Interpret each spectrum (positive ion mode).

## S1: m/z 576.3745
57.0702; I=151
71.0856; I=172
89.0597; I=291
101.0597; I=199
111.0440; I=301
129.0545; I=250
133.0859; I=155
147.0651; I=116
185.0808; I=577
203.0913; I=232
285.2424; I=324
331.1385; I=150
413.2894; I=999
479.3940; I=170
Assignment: Ion formula probably C29H54NO10+. It comes off at 464 s.
Peaks:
- 413.2894 C23H41O6+
- 331.1385 C15H23O8+
- 285.2424 C17H33O3+
- 203.0913 C9H15O5+
- 185.0808 C9H13O4+
- 147.0651 C6H11O4+
- 133.0859 C6H13O3+
- 129.0545 C6H9O3+
- 111.0440 C6H7O2+
- 101.0597 C5H9O2+
- 89.0597 C4H9O2+
- 71.0856 C5H11+
- 57.0702 C4H9+

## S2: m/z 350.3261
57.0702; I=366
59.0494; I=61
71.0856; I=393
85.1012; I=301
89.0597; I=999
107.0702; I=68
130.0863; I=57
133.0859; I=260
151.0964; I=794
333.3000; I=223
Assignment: Tentatively 2-[2-(2-tridecoxyethoxy)ethoxy]ethanol, CCCCCCCCCCCCCOCCOCCOCCO or a related isomer (C19H40O4, [M+NH4]+). (p = 0.58). It comes off at 463 s.
Candidates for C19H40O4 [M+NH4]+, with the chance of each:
- 2-[2-(2-tridecoxyethoxy)ethoxy]ethanol, CCCCCCCCCCCCCOCCOCCOCCO (58%)
- 2-[2-[2-(11-methyldodecoxy)ethoxy]ethoxy]ethanol, CC(C)CCCCCCCCCCOCCOCCOCCO (7%)
- something else (35%)
Peaks:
- 333.3000 C19H41O4+ (loss of NH3)
- 151.0964 C6H15O4+
- 107.0702 C4H11O3+
- 85.1012 C6H13+
- 71.0856 C5H11+
- 59.0494 C3H7O+
- 57.0702 C4H9+

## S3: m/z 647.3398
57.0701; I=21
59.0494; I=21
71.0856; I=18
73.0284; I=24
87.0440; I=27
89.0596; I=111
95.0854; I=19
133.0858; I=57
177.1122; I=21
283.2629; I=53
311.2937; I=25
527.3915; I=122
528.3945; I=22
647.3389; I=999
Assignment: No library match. No confident formula. Fragments with one fitting formula: 133.0858 C6H13O3+, 95.0854 C7H11+, 89.0596 C4H9O2+, 87.0440 C4H7O2+, 73.0284 C3H5O2+, 71.0856 C5H11+, 59.0494 C3H7O+, 57.0701 C4H9+. It comes off at 467 s.

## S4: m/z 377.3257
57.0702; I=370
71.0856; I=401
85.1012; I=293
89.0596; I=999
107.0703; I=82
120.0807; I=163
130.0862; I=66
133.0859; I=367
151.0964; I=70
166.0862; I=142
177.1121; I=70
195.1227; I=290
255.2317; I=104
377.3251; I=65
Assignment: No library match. Ranked ion formulas (unconfirmed): C21H45O5+ (79% of fragment height). The first would be C21H44O5 as [M+H]+. If C21H45O5+: peaks explained: 195.1227 C8H19O5+, 151.0964 C6H15O4+, 107.0703 C4H11O3+, 85.1012 C6H13+, 71.0856 C5H11+, 57.0702 C4H9+. It comes off at 462 s.

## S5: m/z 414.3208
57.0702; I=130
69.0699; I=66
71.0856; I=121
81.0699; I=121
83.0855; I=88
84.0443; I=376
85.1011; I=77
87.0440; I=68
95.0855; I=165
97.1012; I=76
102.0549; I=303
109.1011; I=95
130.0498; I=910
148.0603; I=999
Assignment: Likely Glu-C18:0, CCCCCCCCCCCCCCCCCC(=O)NC(CCC(=O)O)C(=O)O or a close isomer (C23H43NO5, [M+H]+). (p = 0.84). It comes off at 466 s.
Candidates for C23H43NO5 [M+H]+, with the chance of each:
- Glu-C18:0, CCCCCCCCCCCCCCCCCC(=O)NC(CCC(=O)O)C(=O)O (84%)
- something else (16%)
Peaks:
- 148.0603 C5H10NO4+
- 130.0498 C5H8NO3+
- 109.1011 C8H13+
- 102.0549 C4H8NO2+
- 97.1012 C7H13+
- 95.0855 C7H11+
- 87.0440 C4H7O2+
- 85.1011 C6H13+
- 84.0443 C4H6NO+
- 83.0855 C6H11+
- 81.0699 C6H9+
- 71.0856 C5H11+
- 69.0699 C5H9+
- 57.0702 C4H9+

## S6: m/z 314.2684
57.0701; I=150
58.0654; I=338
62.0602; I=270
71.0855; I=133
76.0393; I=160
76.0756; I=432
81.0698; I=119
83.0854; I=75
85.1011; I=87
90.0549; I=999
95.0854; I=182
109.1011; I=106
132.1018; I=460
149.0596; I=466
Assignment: Tentatively 2-(pentadecanoylamino)propanoic acid, CCCCCCCCCCCCCCC(=O)NC(C)C(=O)O or a related isomer (C18H35NO3, [M+H]+). Likely class: Carboxylic acids and derivatives. (p = 0.59). It comes off at 461 s.
Peaks:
- 132.1018 C6H14NO2+
- 109.1011 C8H13+
- 95.0854 C7H11+
- 90.0549 C3H8NO2+
- 85.1011 C6H13+
- 83.0854 C6H11+
- 81.0698 C6H9+
- 76.0756 C3H10NO+
- 76.0393 C2H6NO2+
- 71.0855 C5H11+
- 62.0602 C2H8NO+
- 58.0654 C3H8N+
- 57.0701 C4H9+

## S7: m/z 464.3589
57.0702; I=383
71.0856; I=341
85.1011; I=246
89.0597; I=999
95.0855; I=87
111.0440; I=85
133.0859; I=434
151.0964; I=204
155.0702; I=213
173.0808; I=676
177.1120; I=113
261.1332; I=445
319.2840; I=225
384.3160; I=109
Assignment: Tentatively 6-[2-[2-(2-dodecoxyethoxy)ethoxy]ethoxy]-6-oxohexanoic acid, CCCCCCCCCCCCOCCOCCOCCOC(=O)CCCCC(=O)O or a related isomer (C24H46O7, [M+NH4]+). (p = 0.60). It comes off at 464 s.
Candidates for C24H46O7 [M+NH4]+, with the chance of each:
- 6-[2-[2-(2-dodecoxyethoxy)ethoxy]ethoxy]-6-oxohexanoic acid, CCCCCCCCCCCCOCCOCCOCCOC(=O)CCCCC(=O)O (60%)
- something else (40%)
Peaks:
- 319.2840 C18H39O4+
- 173.0808 C8H13O4+
- 155.0702 C8H11O3+
- 151.0964 C6H15O4+
- 111.0440 C6H7O2+
- 95.0855 C7H11+
- 85.1011 C6H13+
- 71.0856 C5H11+
- 57.0702 C4H9+

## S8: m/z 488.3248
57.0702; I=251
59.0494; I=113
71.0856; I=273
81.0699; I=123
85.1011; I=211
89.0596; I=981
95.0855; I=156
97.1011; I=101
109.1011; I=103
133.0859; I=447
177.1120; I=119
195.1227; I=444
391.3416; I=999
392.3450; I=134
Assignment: Tentatively CCCCCCCCCCCCCCOCCOCCOCCOCCOS(=O)(=O)O or a related isomer (C22H46O8S, [M+NH4]+). (p = 0.55). It comes off at 468 s.
Candidates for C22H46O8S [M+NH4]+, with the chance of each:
- CCCCCCCCCCCCCCOCCOCCOCCOCCOS(=O)(=O)O (55%)
- something else (45%)
Peaks:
- 391.3416 C22H47O5+ (loss of H3NO3S)
- 195.1227 C8H19O5+
- 177.1120 C8H17O4+
- 133.0859 C6H13O3+
- 109.1011 C8H13+
- 97.1011 C7H13+
- 95.0855 C7H11+
- 89.0596 C4H9O2+
- 85.1011 C6H13+
- 81.0699 C6H9+
- 71.0856 C5H11+
- 59.0494 C3H7O+
- 57.0702 C4H9+

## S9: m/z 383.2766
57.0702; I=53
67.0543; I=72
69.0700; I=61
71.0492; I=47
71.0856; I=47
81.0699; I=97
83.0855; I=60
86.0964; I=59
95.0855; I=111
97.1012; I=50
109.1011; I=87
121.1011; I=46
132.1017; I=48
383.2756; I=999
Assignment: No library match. No confident formula. Fragments with one fitting formula: 132.1017 C6H14NO2+, 121.1011 C9H13+, 109.1011 C8H13+, 97.1012 C7H13+, 95.0855 C7H11+, 86.0964 C5H12N+, 83.0855 C6H11+, 81.0699 C6H9+, 71.0856 C5H11+, 71.0492 C4H7O+, 69.0700 C5H9+, 67.0543 C5H7+, 57.0702 C4H9+. It comes off at 465 s.

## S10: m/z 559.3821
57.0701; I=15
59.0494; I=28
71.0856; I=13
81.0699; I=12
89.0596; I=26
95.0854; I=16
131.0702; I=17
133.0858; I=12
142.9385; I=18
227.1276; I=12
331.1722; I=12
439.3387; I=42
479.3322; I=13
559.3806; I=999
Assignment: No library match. No confident formula. Fragments with one fitting formula: 133.0858 C6H13O3+, 131.0702 C6H11O3+, 95.0854 C7H11+, 89.0596 C4H9O2+, 81.0699 C6H9+, 71.0856 C5H11+, 59.0494 C3H7O+, 57.0701 C4H9+. It comes off at 460 s.

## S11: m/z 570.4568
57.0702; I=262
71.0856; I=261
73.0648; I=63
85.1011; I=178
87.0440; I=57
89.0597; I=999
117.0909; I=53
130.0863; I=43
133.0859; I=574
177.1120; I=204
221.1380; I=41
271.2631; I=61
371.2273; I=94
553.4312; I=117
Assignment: Tentatively CCCCCCCCCCCCCOCCOCCOCCOCCOCCOCCOCCOCCO or a related isomer (C29H60O9, [M+NH4]+). (p = 0.52). It comes off at 461 s.
Candidates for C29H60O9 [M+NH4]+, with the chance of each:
- CCCCCCCCCCCCCOCCOCCOCCOCCOCCOCCOCCOCCO (41%)
- CC(C)CCCCCCCCCCOCCOCCOCCOCCOCCOCCOCCOCCO (10%)
- something else (49%)
Peaks:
- 553.4312 C29H61O9+ (loss of NH3)
- 371.2273 C16H35O9+
- 271.2631 C17H35O2+
- 221.1380 C10H21O5+
- 177.1120 C8H17O4+
- 133.0859 C6H13O3+
- 117.0909 C6H13O2+
- 89.0597 C4H9O2+
- 87.0440 C4H7O2+
- 85.1011 C6H13+
- 73.0648 C4H9O+
- 71.0856 C5H11+
- 57.0702 C4H9+

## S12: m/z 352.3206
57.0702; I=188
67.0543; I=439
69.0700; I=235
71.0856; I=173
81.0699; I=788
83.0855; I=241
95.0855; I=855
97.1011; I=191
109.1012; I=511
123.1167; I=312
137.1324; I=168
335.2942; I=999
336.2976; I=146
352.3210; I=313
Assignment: A weak lead: FA 22:3, C22H38O2, [M+NH4]+. (p = 0.54). It comes off at 462 s.
Peaks:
- 352.3210 precursor
- 335.2942 C22H39O2+ (loss of NH3)
- 137.1324 C10H17+
- 123.1167 C9H15+
- 109.1012 C8H13+
- 97.1011 C7H13+
- 95.0855 C7H11+
- 83.0855 C6H11+
- 81.0699 C6H9+
- 71.0856 C5H11+
- 69.0700 C5H9+
- 67.0543 C5H7+
- 57.0702 C4H9+

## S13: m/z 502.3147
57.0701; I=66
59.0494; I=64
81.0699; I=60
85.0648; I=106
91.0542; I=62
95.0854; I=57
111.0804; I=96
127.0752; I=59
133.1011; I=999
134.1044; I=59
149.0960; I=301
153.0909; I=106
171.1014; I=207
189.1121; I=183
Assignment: [M+NH4]+ of C29H40O6, probably CCCc1ccc(C2OC(C(O)CO)C3OC(c4ccc(CCC)cc4)OC(CCC)C3O2)cc1. (p = 0.80). It comes off at 458 s.
Candidates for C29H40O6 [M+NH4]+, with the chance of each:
- CCCc1ccc(C2OC(C(O)CO)C3OC(c4ccc(CCC)cc4)OC(CCC)C3O2)cc1 (80%)
- something else (20%)
Peaks:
- 189.1121 C9H17O4+
- 171.1014 C9H15O3+
- 153.0909 C9H13O2+
- 149.0960 C10H13O+
- 133.1011 C10H13+
- 127.0752 C7H11O2+
- 111.0804 C7H11O+
- 95.0854 C7H11+
- 91.0542 C7H7+ benzyl/tropylium
- 85.0648 C5H9O+
- 81.0699 C6H9+
- 59.0494 C3H7O+
- 57.0701 C4H9+

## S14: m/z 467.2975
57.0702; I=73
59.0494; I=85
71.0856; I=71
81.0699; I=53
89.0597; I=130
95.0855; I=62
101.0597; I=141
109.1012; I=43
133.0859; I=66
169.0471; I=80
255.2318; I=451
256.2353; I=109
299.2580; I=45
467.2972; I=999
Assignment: Ion C24H44NaO7+, likely [M+Na]+ of C24H44O7; structure open. (p = 0.76). It comes off at 465 s.
Peaks:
- 467.2972 precursor
- 299.2580 C18H35O3+
- 255.2318 C16H31O2+
- 169.0471 C6H10NaO4+
- 109.1012 C8H13+
- 101.0597 C5H9O2+
- 95.0855 C7H11+
- 81.0699 C6H9+
- 71.0856 C5H11+
- 59.0494 C3H7O+
- 57.0702 C4H9+

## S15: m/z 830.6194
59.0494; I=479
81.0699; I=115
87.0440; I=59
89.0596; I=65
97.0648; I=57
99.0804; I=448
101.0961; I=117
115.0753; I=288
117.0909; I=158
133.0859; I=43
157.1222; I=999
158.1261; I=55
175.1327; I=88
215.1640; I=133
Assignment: Ion formula probably C42H88NO14+. (p = 0.63). It comes off at 465 s.
Candidates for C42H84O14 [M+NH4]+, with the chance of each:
- C=CCOCC(C)OCC(C)OCC(C)OCC(C)OCC(C)OCC(C)OCC(C)OCC(C)OCC(C)OCC(C)OCC(C)OCC(C)OCC(C)O (in silico) (15%)
- something else (85%)
Peaks:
- 215.1640 C12H23O3+
- 175.1327 C9H19O3+
- 157.1222 C9H17O2+
- 133.0859 C6H13O3+
- 117.0909 C6H13O2+
- 115.0753 C6H11O2+
- 101.0961 C6H13O+
- 99.0804 C6H11O+
- 97.0648 C6H9O+
- 89.0596 C4H9O2+
- 87.0440 C4H7O2+
- 81.0699 C6H9+
- 59.0494 C3H7O+

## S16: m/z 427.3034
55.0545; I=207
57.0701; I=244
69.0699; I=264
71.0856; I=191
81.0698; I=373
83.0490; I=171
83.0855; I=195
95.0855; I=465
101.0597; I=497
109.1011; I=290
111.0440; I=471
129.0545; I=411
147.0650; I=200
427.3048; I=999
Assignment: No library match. Ranked ion formulas (unconfirmed): C24H43O6+ (100% of fragment height). Fragments with one fitting formula: 147.0650 C6H11O4+, 129.0545 C6H9O3+, 111.0440 C6H7O2+, 109.1011 C8H13+, 101.0597 C5H9O2+, 95.0855 C7H11+, 83.0855 C6H11+, 83.0490 C5H7O+, 81.0698 C6H9+, 71.0856 C5H11+, 69.0699 C5H9+, 57.0701 C4H9+, 55.0545 C4H7+. It comes off at 457 s.

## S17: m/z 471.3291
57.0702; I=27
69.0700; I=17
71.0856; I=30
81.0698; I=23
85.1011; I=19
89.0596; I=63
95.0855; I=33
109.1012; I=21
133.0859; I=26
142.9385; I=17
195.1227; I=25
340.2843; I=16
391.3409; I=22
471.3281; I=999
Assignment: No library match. No confident formula. Fragments with one fitting formula: 133.0859 C6H13O3+, 109.1012 C8H13+, 95.0855 C7H11+, 89.0596 C4H9O2+, 85.1011 C6H13+, 81.0698 C6H9+, 71.0856 C5H11+, 69.0700 C5H9+, 57.0702 C4H9+. It comes off at 463 s.

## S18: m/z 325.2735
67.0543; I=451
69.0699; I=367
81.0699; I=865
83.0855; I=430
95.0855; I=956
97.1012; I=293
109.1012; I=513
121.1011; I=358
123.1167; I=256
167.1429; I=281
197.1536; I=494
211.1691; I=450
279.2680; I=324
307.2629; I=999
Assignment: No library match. No confident formula. Precursor loses H2O to 307.2629, CH2O2 to 279.2680. Fragments with one fitting formula: 167.1429 C11H19O+, 123.1167 C9H15+, 121.1011 C9H13+, 109.1012 C8H13+, 97.1012 C7H13+, 95.0855 C7H11+, 83.0855 C6H11+, 81.0699 C6H9+, 69.0699 C5H9+, 67.0543 C5H7+. It comes off at 464 s.

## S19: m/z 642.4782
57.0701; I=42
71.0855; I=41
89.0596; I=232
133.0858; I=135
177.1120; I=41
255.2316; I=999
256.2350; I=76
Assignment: Likely CCCCCCCCCCCCCC(=O)OCCOCCOCCOCCOCCOCCOCCOCCOCCO or a close isomer (C32H64O11, [M+NH4]+). (p = 0.72). It comes off at 458 s.
Candidates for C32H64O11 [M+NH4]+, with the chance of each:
- CCCCCCCCCCCCCC(=O)OCCOCCOCCOCCOCCOCCOCCOCCOCCO (72%)
- something else (28%)
Peaks:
- 255.2316 C16H31O2+
- 177.1120 C8H17O4+
- 133.0858 C6H13O3+
- 89.0596 C4H9O2+
- 71.0855 C5H11+
- 57.0701 C4H9+

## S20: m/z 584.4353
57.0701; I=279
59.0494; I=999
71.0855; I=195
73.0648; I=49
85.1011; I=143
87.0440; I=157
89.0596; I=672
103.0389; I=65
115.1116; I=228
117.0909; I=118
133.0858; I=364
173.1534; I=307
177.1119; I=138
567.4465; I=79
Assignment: Ion formula probably C29H62NO10+. (p = 0.63). It comes off at 457 s.
Peaks:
- 177.1119 C8H17O4+
- 173.1534 C10H21O2+
- 133.0858 C6H13O3+
- 117.0909 C6H13O2+
- 115.1116 C7H15O+
- 103.0389 C4H7O3+
- 89.0596 C4H9O2+
- 87.0440 C4H7O2+
- 85.1011 C6H13+
- 73.0648 C4H9O+
- 71.0855 C5H11+
- 59.0494 C3H7O+
- 57.0701 C4H9+

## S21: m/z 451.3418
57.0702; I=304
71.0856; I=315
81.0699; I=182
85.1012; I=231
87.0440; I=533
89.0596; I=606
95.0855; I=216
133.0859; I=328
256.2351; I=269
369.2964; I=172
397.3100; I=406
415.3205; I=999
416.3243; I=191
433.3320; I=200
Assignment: Ion C27H47O5+, likely [M+H]+ of C27H46O5; structure open. (p = 0.79). It comes off at 462 s.
Peaks:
- 433.3320 C27H45O4+ (loss of H2O)
- 415.3205 C27H43O3+ (loss of 2 H2O)
- 397.3100 C27H41O2+ (loss of 3 H2O)
- 95.0855 C7H11+
- 87.0440 C4H7O2+
- 85.1012 C6H13+
- 81.0699 C6H9+
- 71.0856 C5H11+
- 57.0702 C4H9+

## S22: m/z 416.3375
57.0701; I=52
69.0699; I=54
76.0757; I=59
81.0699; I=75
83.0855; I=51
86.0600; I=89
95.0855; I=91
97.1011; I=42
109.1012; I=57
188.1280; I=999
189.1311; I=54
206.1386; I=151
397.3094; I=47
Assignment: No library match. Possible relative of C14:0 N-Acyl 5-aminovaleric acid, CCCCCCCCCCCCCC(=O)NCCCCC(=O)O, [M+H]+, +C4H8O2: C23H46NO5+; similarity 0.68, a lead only. Ranked ion formulas (unconfirmed): C23H46NO5+ (92% of fragment height). If C23H46NO5+: fragment formulas: 206.1386 C9H20NO4+, 188.1280 C9H18NO3+, 109.1012 C8H13+, 97.1011 C7H13+, 95.0855 C7H11+, 86.0600 C4H8NO+, 83.0855 C6H11+, 81.0699 C6H9+, 76.0757 C3H10NO+, 69.0699 C5H9+, 57.0701 C4H9+. It comes off at 463 s.

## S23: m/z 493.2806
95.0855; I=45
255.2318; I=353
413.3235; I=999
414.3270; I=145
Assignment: Ion C22H46NaO8S+, likely [M+Na]+ of C22H46O8S; structure open. (p = 0.74). It comes off at 461 s.
Candidates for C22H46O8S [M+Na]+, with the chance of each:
- CCCCCCCCCCCCCCOCCOCCOCCOCCOS(=O)(=O)O (41%)
- something else (59%)
Peaks:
- 413.3235 C22H46NaO5+ (loss of SO3)
- 255.2318 C16H31O2+
- 95.0855 C7H11+

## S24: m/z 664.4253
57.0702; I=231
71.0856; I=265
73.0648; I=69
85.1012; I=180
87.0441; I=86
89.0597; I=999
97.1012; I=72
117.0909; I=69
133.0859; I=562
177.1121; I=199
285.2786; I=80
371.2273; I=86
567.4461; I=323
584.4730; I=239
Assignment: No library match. No confident formula. Fragments with one fitting formula: 133.0859 C6H13O3+, 117.0909 C6H13O2+, 97.1012 C7H13+, 89.0597 C4H9O2+, 87.0441 C4H7O2+, 85.1012 C6H13+, 73.0648 C4H9O+, 71.0856 C5H11+, 57.0702 C4H9+. It comes off at 459 s.

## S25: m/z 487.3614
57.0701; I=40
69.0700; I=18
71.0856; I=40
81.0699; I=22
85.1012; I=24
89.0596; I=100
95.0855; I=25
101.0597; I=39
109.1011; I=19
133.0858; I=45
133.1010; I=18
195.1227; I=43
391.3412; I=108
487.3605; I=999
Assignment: Ion C25H52NaO7+, likely [M+Na]+ of C25H52O7; structure open. Another ion of the same compound would help confirm this. (p = 0.71). It comes off at 466 s.
Peaks:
- 487.3605 precursor
- 391.3412 C22H47O5+ (loss of C3H5NaO2)
- 195.1227 C8H19O5+
- 133.1010 C10H13+
- 109.1011 C8H13+
- 101.0597 C5H9O2+
- 95.0855 C7H11+
- 85.1012 C6H13+
- 81.0699 C6H9+
- 71.0856 C5H11+
- 69.0700 C5H9+
- 57.0701 C4H9+

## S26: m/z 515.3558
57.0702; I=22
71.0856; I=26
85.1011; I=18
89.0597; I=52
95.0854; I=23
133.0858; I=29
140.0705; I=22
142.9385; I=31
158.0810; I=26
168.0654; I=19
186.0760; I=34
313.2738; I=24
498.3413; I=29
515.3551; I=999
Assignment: Tentatively CCCCCCCCCCCCCC(=O)OCCOCCOCCOCCOCCOCCO or a related isomer (C26H52O8, [M+Na]+). Another ion of the same compound would help confirm this. (p = 0.52). It comes off at 462 s.
Peaks:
- 515.3551 precursor
- 313.2738 C19H37O3+
- 133.0858 C6H13O3+
- 95.0854 C7H11+
- 89.0597 C4H9O2+
- 85.1011 C6H13+
- 71.0856 C5H11+
- 57.0702 C4H9+

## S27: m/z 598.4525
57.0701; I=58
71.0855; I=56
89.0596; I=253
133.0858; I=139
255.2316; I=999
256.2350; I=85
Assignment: Likely CCCCCCCCCCCCCC(=O)OCCOCCOCCOCCOCCOCCOCCOCCO or a close isomer (C30H60O10, [M+NH4]+). (p = 0.74). It comes off at 458 s.
Candidates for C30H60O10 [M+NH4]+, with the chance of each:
- CCCCCCCCCCCCCC(=O)OCCOCCOCCOCCOCCOCCOCCOCCO (74%)
- something else (26%)
Peaks:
- 255.2316 C16H31O2+
- 133.0858 C6H13O3+
- 89.0596 C4H9O2+
- 71.0855 C5H11+
- 57.0701 C4H9+

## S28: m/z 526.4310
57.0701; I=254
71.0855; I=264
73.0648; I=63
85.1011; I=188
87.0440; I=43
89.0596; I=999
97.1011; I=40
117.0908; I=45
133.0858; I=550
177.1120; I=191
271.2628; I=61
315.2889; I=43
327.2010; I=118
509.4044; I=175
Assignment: Tentatively CCCCCCCCCCCCCOCCOCCOCCOCCOCCOCCOCCO or a related isomer (C27H56O8, [M+NH4]+). Likely class: Organooxygen compounds. (p = 0.68). It comes off at 460 s.
Candidates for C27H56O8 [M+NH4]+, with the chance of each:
- CCCCCCCCCCCCCOCCOCCOCCOCCOCCOCCOCCO (68%)
- CC(C)CCCCCCCCCCOCCOCCOCCOCCOCCOCCOCCO (4%)
- something else (28%)
Peaks:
- 509.4044 C27H57O8+ (loss of NH3)
- 327.2010 C14H31O8+
- 271.2628 C17H35O2+
- 117.0908 C6H13O2+
- 97.1011 C7H13+
- 87.0440 C4H7O2+
- 85.1011 C6H13+
- 73.0648 C4H9O+
- 71.0855 C5H11+
- 57.0701 C4H9+

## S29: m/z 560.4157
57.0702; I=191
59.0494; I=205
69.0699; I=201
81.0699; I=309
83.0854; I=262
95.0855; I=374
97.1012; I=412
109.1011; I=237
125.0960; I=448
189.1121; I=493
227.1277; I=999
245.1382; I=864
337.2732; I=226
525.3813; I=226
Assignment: Ion formula probably C30H58NO8+. It comes off at 467 s.
Peaks:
- 337.2732 C21H37O3+
- 245.1382 C12H21O5+
- 227.1277 C12H19O4+
- 189.1121 C9H17O4+
- 125.0960 C8H13O+
- 109.1011 C8H13+
- 97.1012 C7H13+
- 95.0855 C7H11+
- 83.0854 C6H11+
- 81.0699 C6H9+
- 69.0699 C5H9+
- 59.0494 C3H7O+
- 57.0702 C4H9+

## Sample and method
Source given for the study: built environment
Mass spectrometer: Q Exactive
Extract: 50% ethanol
Setting: office building
Surface location: stair_handrail
Material: metal surface swab
Method: C18 positive ESI Q Exactive Plus
Dataset: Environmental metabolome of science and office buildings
Keywords: built environment
